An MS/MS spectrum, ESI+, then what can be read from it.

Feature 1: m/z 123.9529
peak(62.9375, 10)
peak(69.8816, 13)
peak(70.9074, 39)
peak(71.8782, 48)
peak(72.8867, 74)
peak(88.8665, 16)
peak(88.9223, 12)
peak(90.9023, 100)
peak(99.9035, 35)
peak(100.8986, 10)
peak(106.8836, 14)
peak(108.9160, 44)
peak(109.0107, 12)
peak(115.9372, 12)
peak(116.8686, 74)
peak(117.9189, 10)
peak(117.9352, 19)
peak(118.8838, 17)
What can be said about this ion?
Likely inorganic or metal-containing ion. Eluted at 587 s.

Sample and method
Organisms in the study include: Paenibacillus peoriae KCTC 3763, Pseudomonas fluorescens
Instrument: impact HD
Sample: extract: 50% methanol in water; time: day 1; material: ground coffee culture extract
Project: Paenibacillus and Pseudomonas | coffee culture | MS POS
Keywords: Coffee, Microbial culture
